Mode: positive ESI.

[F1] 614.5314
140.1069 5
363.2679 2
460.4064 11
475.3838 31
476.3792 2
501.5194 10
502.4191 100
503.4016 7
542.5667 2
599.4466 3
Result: Ranked ion formulas (unconfirmed): C36H72NO6+ 0.59. RT = 22.4 min

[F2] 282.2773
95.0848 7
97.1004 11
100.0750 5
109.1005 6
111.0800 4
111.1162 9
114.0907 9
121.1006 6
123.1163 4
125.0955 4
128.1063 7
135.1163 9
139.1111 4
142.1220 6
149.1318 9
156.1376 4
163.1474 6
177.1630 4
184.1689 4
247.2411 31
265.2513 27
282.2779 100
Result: Tentatively the lipid FA 18:1 amide (C18H35NO, [M+H]+). Estimated probability 0.53. RT = 22.4 min.
Fragment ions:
95.0848: C7H11+ (loss of C11H25NO)
97.1004: C7H13+ (loss of C11H23NO)
100.0750: C5H10NO+ (loss of C13H26)
109.1005: C8H13+ (loss of C10H23NO)
111.0800: C7H11O+ (loss of C11H25N)
111.1162: C8H15+ (loss of C10H21NO)
114.0907: C6H12NO+ (loss of C12H24)
121.1006: C9H13+ (loss of C9H23NO)
123.1163: C9H15+ (loss of C9H21NO)
125.0955: C8H13O+ (loss of C10H23N)
128.1063: C7H14NO+ (loss of C11H22)
135.1163: C10H15+ (loss of C8H21NO)
139.1111: C9H15O+ (loss of C9H21N)
142.1220: C8H16NO+ (loss of C10H20)
149.1318: C11H17+ (loss of C7H19NO)
156.1376: C9H18NO+ (loss of C9H18)
184.1689: C11H22NO+ (loss of C7H14)
247.2411: C18H31+ (loss of H2O + NH3)
265.2513: C18H33O+ (loss of NH3)
282.2779: C18H36NO+ precursor

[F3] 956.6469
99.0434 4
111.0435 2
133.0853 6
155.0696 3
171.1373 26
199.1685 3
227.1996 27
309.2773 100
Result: Small ions: 171.1373 C10H19O2+, 133.0853 C6H13O3+. RT = 22.5 min

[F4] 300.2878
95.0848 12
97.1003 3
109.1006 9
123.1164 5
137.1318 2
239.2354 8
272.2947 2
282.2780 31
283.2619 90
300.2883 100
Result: Tentatively Palmitoylethanolamide, CCCCCCCCCCCCCCCC(=O)NCCO or a related isomer (C18H37NO2, [M+H]+). Estimated probability 0.52. RT = 22.5 min.
Fragment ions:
95.0848: C7H11+
109.1006: C8H13+ (loss of C10H25NO2)
123.1164: C9H15+ (loss of C9H23NO2)
239.2354: C16H31O+ (loss of C2H7NO)
282.2780: C18H36NO+ (loss of H2O)
283.2619: C18H35O2+ (loss of NH3)
300.2883: C18H38NO2+ precursor
Chance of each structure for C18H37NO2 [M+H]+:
52% Palmitoylethanolamide, CCCCCCCCCCCCCCCC(=O)NCCO
4% 2-aminoethyl hexadecanoate, CCCCCCCCCCCCCCCC(=O)OCCN
44% something else

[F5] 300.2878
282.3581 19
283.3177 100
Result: Composition C18H38NO2+; not identified further. This scan alone may not settle the call. Much of the strong signal is not assigned to this ion. RT = 22.5 min

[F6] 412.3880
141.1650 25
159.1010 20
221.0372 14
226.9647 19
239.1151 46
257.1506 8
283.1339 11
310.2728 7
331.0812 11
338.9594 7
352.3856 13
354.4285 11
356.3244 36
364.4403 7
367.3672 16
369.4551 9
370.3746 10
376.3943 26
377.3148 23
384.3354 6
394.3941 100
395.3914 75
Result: Precursor loses CH3NO to 367.3672. Small ions: 159.1010 C8H15O3+. RT = 22.6 min

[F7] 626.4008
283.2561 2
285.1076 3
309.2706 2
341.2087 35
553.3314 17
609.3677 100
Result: Composition C37H56NO7+; not identified further. This scan alone may not settle the call. RT = 22.6 min

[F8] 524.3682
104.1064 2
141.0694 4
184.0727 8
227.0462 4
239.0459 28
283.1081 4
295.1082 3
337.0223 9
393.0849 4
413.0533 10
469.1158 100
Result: Composition C26H55NO7P+; not identified further. Much of the strong signal is not assigned to this ion. RT = 22.6 min

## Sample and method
Species: Homo sapiens
Mass spectrometer: LTQ Orbitrap Velos
Method: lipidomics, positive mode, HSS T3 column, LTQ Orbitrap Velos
Treatment: icMERS-CoV infection
Material: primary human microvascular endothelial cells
Extract: MPLEx chloroform phase (lipids)
Time: 48 h
Data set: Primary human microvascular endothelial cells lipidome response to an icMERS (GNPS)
